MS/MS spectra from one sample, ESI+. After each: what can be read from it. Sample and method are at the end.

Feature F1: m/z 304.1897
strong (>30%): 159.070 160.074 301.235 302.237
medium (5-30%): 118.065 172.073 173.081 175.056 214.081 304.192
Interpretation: Tentative composition C18H26NO3+. A better scan would help confirm this. Some main peaks are unassigned, so the spectrum may be mixed. tR 311 s.

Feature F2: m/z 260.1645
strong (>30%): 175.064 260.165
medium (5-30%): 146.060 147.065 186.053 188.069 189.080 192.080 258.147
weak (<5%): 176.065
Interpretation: Likely formula C16H21NO2 ([M+H]+, ion C16H22NO2+). tR 410 s.
Possible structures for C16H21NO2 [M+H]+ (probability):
2-heptyl-3-hydroxy-4(1H)-Quinolone, CCCCCCCc1nc2ccccc2c(O)c1O: 38%
other: 62%
Fragment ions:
146.060 C9H8NO+
188.069 C11H10NO2+
260.165 C16H22NO2+ precursor

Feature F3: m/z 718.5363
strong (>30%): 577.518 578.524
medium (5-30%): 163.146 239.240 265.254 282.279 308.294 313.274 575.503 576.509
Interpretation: Likely formula C39H76NO8P ([M+H]+, ion C39H77NO8P+). Class: Glycerophospholipids. A better scan would help confirm this. tR 389 s.
Fragment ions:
265.254 C18H33O+
282.279 C18H36NO+
308.294 C20H38NO+
313.274 C19H37O3+
575.503 C37H67O4+
576.509 C33H71NO4P+
577.518 C37H69O4+
578.524 C33H73NO4P+

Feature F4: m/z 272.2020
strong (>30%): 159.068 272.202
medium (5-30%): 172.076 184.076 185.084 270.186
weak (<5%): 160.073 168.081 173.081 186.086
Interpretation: [M+H]+ of C18H25NO; best candidate, uncertain: 2-Nonylquinolin-4(1h)-One, CCCCCCCCCc1cc(=O)c2ccccc2[nH]1. Class: Quinolines and derivatives. tR 279 s.
Possible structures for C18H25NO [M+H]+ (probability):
2-Nonylquinolin-4(1h)-One, CCCCCCCCCc1cc(=O)c2ccccc2[nH]1: 65%
3-methyl-2-octyl-1H-quinolin-4-one, CCCCCCCCc1[nH]c2ccccc2c(=O)c1C: 4%
other: 31%
Fragment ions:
172.076 C11H10NO+
272.202 C18H26NO+ precursor

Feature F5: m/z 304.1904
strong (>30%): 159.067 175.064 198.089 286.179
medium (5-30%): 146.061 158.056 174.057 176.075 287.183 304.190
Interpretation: The ion is C18H26NO3+. Class: Quinolines and derivatives. A better scan would help confirm this. tR 241 s.
Fragment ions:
146.061 C9H8NO+
174.057 C10H8NO2+
286.179 C18H24NO2+
304.190 C18H26NO3+ precursor

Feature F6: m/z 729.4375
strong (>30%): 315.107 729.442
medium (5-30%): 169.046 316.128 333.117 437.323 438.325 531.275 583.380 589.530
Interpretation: Likely formula C36H66O13 ([M+Na]+, ion C36H66NaO13+). A better scan would help confirm this. tR 354 s.
Possible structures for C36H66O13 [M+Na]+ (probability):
CCCCCCCCCCCC(CC(=O)OC(CCCCCCC)CC(=O)O)OC1OC(C)C(O)C(O)C1OC1OC(C)C(O)C(O)C1O (in silico): 16%
other: 84%
Fragment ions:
169.046 C6H10NaO4+
583.380 C30H56NaO9+
729.442 C36H66NaO13+ precursor

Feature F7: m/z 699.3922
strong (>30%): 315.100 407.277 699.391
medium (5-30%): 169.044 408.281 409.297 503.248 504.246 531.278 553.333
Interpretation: Likely formula C34H60O13 ([M+Na]+, ion C34H60NaO13+). Class: Fatty Acyls. tR 312 s.
Possible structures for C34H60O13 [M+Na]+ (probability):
CCCCCCCC=CC(CC(=O)O)OC(=O)CC(CCCCCCC)OC1OC(C)C(O)C(O)C1OC1OC(C)C(O)C(O)C1O (in silico): 12%
other: 88%
Fragment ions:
553.333 C28H50NaO9+
699.391 C34H60NaO13+ precursor

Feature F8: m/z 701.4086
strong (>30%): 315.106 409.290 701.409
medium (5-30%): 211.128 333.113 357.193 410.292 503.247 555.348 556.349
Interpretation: Likely formula C34H62O13 ([M+Na]+, ion C34H62NaO13+). Class: Fatty Acyls. tR 324 s.
Possible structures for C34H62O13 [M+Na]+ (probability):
CCCCCCCCCC(CC(=O)O)OC(=O)CC(CCCCCCC)OC1OC(C)C(O)C(O)C1OC1OC(C)C(O)C(O)C1O: 30%
other: 70%
Fragment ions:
357.193 C18H29O7+
555.348 C28H52NaO9+
701.409 C34H62NaO13+ precursor

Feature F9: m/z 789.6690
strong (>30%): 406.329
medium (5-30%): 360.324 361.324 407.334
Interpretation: Tentative composition C46H90N2NaO6+. tR 393 s.
Fragment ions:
361.324 C23H41N2O+

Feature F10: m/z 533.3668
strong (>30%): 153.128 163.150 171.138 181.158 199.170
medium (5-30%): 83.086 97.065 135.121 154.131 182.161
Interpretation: Tentatively CCCCCCCCCC(CC(=O)OC(CCCCCCC)CC(=O)O)OC1OC(C)C(O)C(O)C1O or a related isomer (C28H52O9, [M+H]+). Class: Fatty Acyls. tR 350 s.
Possible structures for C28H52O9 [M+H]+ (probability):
CCCCCCCCCC(CC(=O)OC(CCCCCCC)CC(=O)O)OC1OC(C)C(O)C(O)C1O: 26%
CCCCCCCCCC(CC(=O)O)OC(=O)CC(CCCCCCC)OC1OC(C)C(O)C(O)C1O: 18%
other: 56%
Fragment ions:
83.086 C6H11+
97.065 C6H9O+
153.128 C10H17O+
171.138 C10H19O2+
181.158 C12H21O+
199.170 C12H23O2+

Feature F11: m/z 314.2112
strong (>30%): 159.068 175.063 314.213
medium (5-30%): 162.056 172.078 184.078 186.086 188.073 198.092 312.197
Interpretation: Likely formula C20H27NO2 ([M+H]+, ion C20H28NO2+). tR 312 s.

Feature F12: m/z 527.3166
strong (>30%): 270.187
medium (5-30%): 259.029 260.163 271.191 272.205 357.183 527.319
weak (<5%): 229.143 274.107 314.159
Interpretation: Tentative composition C26H48NaO9+. Some main peaks are unassigned, so the spectrum may be mixed. tR 254 s.

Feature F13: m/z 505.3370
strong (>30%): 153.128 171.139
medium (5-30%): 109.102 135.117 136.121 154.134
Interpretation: [M+H]+ of C26H48O9; probably Rha-C10-C10, CCCCCCCC(CC(=O)O)OC(=O)CC(CCCCCCC)OC1OC(C)C(O)C(O)C1O or a near isomer. Class: Fatty Acyls. tR 319 s.
Possible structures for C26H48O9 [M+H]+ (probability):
Rha-C10-C10, CCCCCCCC(CC(=O)O)OC(=O)CC(CCCCCCC)OC1OC(C)C(O)C(O)C1O: 78%
other: 22%
Fragment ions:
109.102 C8H13+
135.117 C10H15+
153.128 C10H17O+
171.139 C10H19O2+

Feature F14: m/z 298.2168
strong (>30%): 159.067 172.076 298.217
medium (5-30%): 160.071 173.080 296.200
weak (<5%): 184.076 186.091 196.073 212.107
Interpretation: Tentatively CCCCCCCCC=CCc1cc(=O)c2ccccc2[nH]1 or a related isomer (C20H27NO, [M+H]+). Class: Quinolines and derivatives. tR 277 s.
Possible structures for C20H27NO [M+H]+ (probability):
CCCCCCCCC=CCc1cc(=O)c2ccccc2[nH]1: 51%
2-[(E)-dec-1-enyl]-1-methylquinolin-4-one, CCCCCCCCC=Cc1cc(=O)c2ccccc2n1C: 6%
2-octyl-1-prop-1-enylquinolin-4-one, CC=Cn1c(CCCCCCCC)cc(=O)c2ccccc21: 4%
other: 39%
Fragment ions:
172.076 C11H10NO+
184.076 C12H10NO+
186.091 C12H12NO+
212.107 C14H14NO+
298.217 C20H28NO+ precursor

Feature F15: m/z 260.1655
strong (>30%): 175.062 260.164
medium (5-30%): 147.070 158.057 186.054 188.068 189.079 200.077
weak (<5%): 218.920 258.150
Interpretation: Tentatively 2-heptyl-3-hydroxy-4(1H)-Quinolone, CCCCCCCc1nc2ccccc2c(O)c1O or a related isomer (C16H21NO2, [M+H]+). Class: Quinolines and derivatives. tR 345 s.
Possible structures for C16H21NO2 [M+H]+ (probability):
2-heptyl-3-hydroxy-4(1H)-Quinolone, CCCCCCCc1nc2ccccc2c(O)c1O: 23%
other: 77%

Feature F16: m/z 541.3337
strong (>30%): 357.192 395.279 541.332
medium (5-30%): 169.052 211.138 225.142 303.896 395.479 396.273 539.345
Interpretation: Likely formula C27H50O9 ([M+Na]+, ion C27H50NaO9+). Class: Fatty Acyls. A better scan would help confirm this. tR 333 s.
Possible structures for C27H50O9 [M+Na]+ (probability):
CCCCCCCCC(CC(=O)O)OC(=O)CC(CCCCCCC)OC1OC(C)C(O)C(O)C1O (in silico): 13%
CCCCCCCC(CC(=O)OC)OC(=O)CC(CCCCCCC)OC1OC(C)C(O)C(O)C1O (in silico): 5%
other: 82%

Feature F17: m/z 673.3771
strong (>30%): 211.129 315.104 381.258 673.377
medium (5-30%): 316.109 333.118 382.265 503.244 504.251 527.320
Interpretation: Tentatively Rha-Rha-C10-C10, CCCCCCCC(CC(=O)O)OC(=O)CC(CCCCCCC)OC1OC(C)C(O)C(O)C1OC1OC(C)C(O)C(O)C1O or a related isomer (C32H58O13, [M+Na]+). Class: Fatty Acyls. tR 295 s.
Possible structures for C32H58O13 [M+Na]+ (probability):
Rha-Rha-C10-C10, CCCCCCCC(CC(=O)O)OC(=O)CC(CCCCCCC)OC1OC(C)C(O)C(O)C1OC1OC(C)C(O)C(O)C1O: 65%
CCCCCCCC(CC(=O)O)OC(=O)CC(CCCCCCC)OC1OC(C)C(O)C(OC2OC(C)C(O)C(O)C2O)C1O: 6%
CCCCCCCC(CC(=O)O)OC(=O)CC(CCCCCCC)OC1(OC2OC(C)C(O)C(O)C2O)COC(C)C(O)C1O: 5%
CCCCCC(C)C(CC(=O)O)OC(=O)CC(OC1OC(C)C(O)C(O)C1OC1OC(C)C(O)C(O)C1O)C(C)CCCCC: 4%
other: 20%
Fragment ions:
211.129 C10H20NaO3+
381.258 C20H38NaO5+
673.377 C32H58NaO13+ precursor

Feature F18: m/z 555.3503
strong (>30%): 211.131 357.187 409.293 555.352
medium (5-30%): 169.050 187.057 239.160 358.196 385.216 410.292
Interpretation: Tentatively CCCCCCCCCC(CC(=O)O)OC(=O)CC(CCCCCCC)OC1OC(C)C(O)C(O)C1O or a related isomer (C28H52O9, [M+Na]+). Class: Fatty Acyls. tR 349 s.
Possible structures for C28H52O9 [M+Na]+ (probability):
CCCCCCCCCC(CC(=O)O)OC(=O)CC(CCCCCCC)OC1OC(C)C(O)C(O)C1O: 40%
CCCCCCCCCC(CC(=O)OC(CCCCCCC)CC(=O)O)OC1OC(C)C(O)C(O)C1O: 15%
other: 45%
Fragment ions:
169.050 C8H9O4+
187.057 C6H12NaO5+
239.160 C12H24NaO3+
385.216 C18H34NaO7+
409.293 C22H42NaO5+
555.352 C28H52NaO9+ precursor

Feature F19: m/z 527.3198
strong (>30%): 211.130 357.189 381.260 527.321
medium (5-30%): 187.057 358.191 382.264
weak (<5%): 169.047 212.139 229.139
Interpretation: [M+Na]+ of C26H48O9; probably Rha-C10-C10, CCCCCCCC(CC(=O)O)OC(=O)CC(CCCCCCC)OC1OC(C)C(O)C(O)C1O or a near isomer. Class: Fatty Acyls. tR 318 s.
Possible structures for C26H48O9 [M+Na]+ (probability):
Rha-C10-C10, CCCCCCCC(CC(=O)O)OC(=O)CC(CCCCCCC)OC1OC(C)C(O)C(O)C1O: 80%
other: 20%
Fragment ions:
169.047 C6H10NaO4+
187.057 C6H12NaO5+
211.130 C10H20NaO3+
229.139 C10H22NaO4+
381.260 C20H38NaO5+
527.321 C26H48NaO9+ precursor

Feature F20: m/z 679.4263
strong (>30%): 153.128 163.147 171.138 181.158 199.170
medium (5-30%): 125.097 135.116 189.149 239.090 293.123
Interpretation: Tentatively CCCCCCCCCC(CC(=O)OC(CCCCCCC)CC(=O)O)OC1OC(C)C(O)C(O)C1OC1OC(C)C(O)C(O)C1O or a related isomer (C34H62O13, [M+H]+). Class: Fatty Acyls. tR 323 s.
Possible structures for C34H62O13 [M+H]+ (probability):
CCCCCCCCCC(CC(=O)OC(CCCCCCC)CC(=O)O)OC1OC(C)C(O)C(O)C1OC1OC(C)C(O)C(O)C1O: 18%
CCCCCCCCCC(CC(=O)O)OC(=O)CC(CCCCCCC)OC1OC(C)C(O)C(O)C1OC1OC(C)C(O)C(O)C1O: 14%
other: 68%
Fragment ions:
125.097 C8H13O+
135.116 C10H15+
153.128 C10H17O+
163.147 C12H19+
171.138 C10H19O2+
181.158 C12H21O+
189.149 C10H21O3+
199.170 C12H23O2+
239.090 C12H15O5+
293.123 C12H21O8+

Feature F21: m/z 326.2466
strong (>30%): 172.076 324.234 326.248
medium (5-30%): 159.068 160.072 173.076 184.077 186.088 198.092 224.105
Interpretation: Likely formula C22H31NO ([M+H]+, ion C22H32NO+). Class: Quinolines and derivatives. tR 312 s.
Possible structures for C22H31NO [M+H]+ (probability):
2-[(E)-tridec-4-enyl]-1H-quinolin-4-one, CCCCCCCCC=CCCCc1cc(=O)c2ccccc2[nH]1: 30%
3-[(E)-dodec-1-enyl]-2-methyl-1H-quinolin-4-one, CCCCCCCCCCC=Cc1c(C)[nH]c2ccccc2c1=O: 5%
other: 65%
Fragment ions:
172.076 C11H10NO+
184.077 C12H10NO+
198.092 C13H12NO+
326.248 C22H32NO+ precursor

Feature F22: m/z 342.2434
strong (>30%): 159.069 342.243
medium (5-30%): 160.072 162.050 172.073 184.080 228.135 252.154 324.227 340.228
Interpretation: Tentative composition C22H32NO2+. tR 321 s.

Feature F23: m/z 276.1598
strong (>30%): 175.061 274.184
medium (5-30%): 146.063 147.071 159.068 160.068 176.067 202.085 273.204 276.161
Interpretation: Likely formula C16H21NO3 ([M+H]+, ion C16H22NO3+). Some main peaks are unassigned, so the spectrum may be mixed. tR 262 s.

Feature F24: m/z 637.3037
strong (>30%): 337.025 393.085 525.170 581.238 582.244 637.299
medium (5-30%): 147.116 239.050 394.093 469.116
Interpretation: Tentative composition C33H51O8P2+. tR 374 s.
Possible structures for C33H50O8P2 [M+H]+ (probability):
CC(C)(C)c1ccc(OP2(=O)OCC3(CO2)COP(=O)(Oc2ccc(C(C)(C)C)cc2C(C)(C)C)OC3)c(C(C)(C)C)c1: 47%
other: 53%
Fragment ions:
147.116 C11H15+
393.085 C15H23O8P2+
469.116 C21H27O8P2+
581.238 C29H43O8P2+
637.299 C33H51O8P2+ precursor

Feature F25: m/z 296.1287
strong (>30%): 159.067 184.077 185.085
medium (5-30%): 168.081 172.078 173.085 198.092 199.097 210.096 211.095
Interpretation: Probably not a sample metabolite as such: calcium adduct ion, CaC14H24O4+. tR 304 s.

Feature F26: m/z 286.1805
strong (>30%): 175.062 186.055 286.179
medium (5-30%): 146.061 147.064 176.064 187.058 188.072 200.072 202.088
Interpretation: Probably not a sample metabolite as such: calcium adduct ion, CaC15H29NNa+. tR 308 s.

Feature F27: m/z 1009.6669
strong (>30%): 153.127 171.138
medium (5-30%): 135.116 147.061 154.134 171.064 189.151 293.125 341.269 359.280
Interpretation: Tentative composition C52H97O18+. tR 319 s.
Possible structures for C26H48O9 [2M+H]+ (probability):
Rha-C10-C10, CCCCCCCC(CC(=O)O)OC(=O)CC(CCCCCCC)OC1OC(C)C(O)C(O)C1O: 30%
other: 70%
Fragment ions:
135.116 C10H15+
153.127 C10H17O+
171.064 C8H11O4+
171.138 C10H19O2+
189.151 C10H21O3+
293.125 C12H21O8+
341.269 C20H37O4+
359.280 C20H39O5+

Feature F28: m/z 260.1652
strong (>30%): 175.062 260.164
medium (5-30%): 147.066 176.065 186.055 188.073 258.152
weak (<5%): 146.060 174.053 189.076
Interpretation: Likely formula C16H21NO2 ([M+H]+, ion C16H22NO2+). tR 264 s.
Possible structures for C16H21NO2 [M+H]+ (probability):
2-heptyl-3-hydroxy-4(1H)-Quinolone, CCCCCCCc1nc2ccccc2c(O)c1O: 38%
other: 62%
Fragment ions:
146.060 C9H8NO+
174.053 C10H8NO2+
188.073 C11H10NO2+
260.164 C16H22NO2+ precursor

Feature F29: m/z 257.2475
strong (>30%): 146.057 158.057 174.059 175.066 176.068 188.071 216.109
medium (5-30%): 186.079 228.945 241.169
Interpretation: Tentative composition C16H33O2+. A better scan would help confirm this. Some main peaks are unassigned, so the spectrum may be mixed. tR 381 s.

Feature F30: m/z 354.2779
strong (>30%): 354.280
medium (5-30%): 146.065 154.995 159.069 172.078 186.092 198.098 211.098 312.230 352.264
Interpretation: Tentative composition C24H36NO+. A better scan would help confirm this. tR 354 s.

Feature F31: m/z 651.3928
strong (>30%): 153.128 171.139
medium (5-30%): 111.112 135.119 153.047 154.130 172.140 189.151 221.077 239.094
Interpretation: Tentatively Rha-Rha-C10-C10, CCCCCCCC(CC(=O)O)OC(=O)CC(CCCCCCC)OC1OC(C)C(O)C(O)C1OC1OC(C)C(O)C(O)C1O or a related isomer (C32H58O13, [M+H]+). Class: Fatty Acyls. tR 294 s.
Possible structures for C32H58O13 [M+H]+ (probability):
Rha-Rha-C10-C10, CCCCCCCC(CC(=O)O)OC(=O)CC(CCCCCCC)OC1OC(C)C(O)C(O)C1OC1OC(C)C(O)C(O)C1O: 60%
CCCCCCCC(CC(=O)O)OC(=O)CC(CCCCCCC)OC1OC(C)C(O)C(OC2OC(C)C(O)C(O)C2O)C1O: 12%
other: 28%
Fragment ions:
153.128 C10H17O+
171.139 C10H19O2+
239.094 C12H15O5+

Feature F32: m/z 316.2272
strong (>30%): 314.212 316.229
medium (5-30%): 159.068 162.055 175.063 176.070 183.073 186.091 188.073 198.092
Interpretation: Likely formula C20H29NO2 ([M+H]+, ion C20H30NO2+). Class: Quinolines and derivatives. tR 316 s.
Possible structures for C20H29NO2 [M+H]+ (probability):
1-hydroxy-2-undecylquinolin-4-one, CCCCCCCCCCCc1cc(=O)c2ccccc2n1O: 50%
3-hydroxy-2-undecyl-1H-quinolin-4-one, CCCCCCCCCCCc1[nH]c2ccccc2c(=O)c1O: 7%
2-decyl-1-hydroxy-3-methylquinolin-4-one, CCCCCCCCCCc1c(C)c(=O)c2ccccc2n1O: 4%
other: 39%
Fragment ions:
162.055 C9H8NO2+
176.070 C10H10NO2+
186.091 C12H12NO+
316.229 C20H30NO2+ precursor

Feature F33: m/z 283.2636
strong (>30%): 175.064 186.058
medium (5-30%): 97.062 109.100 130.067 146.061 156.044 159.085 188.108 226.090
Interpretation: Tentative composition C18H35O2+. A better scan would help confirm this. Some main peaks are unassigned, so the spectrum may be mixed. tR 389 s.

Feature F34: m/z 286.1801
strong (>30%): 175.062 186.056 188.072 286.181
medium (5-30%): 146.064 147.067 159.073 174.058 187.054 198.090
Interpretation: Probably not a sample metabolite as such: calcium adduct ion, CaC15H29NNa+. tR 358 s.

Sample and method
Organism: Pseudomonas aeruginosa
MS platform: microTOF LC
Preparation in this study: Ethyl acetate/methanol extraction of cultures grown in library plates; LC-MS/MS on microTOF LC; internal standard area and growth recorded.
Extract: ethyl acetate/methanol
Strain: PA14
Genotype: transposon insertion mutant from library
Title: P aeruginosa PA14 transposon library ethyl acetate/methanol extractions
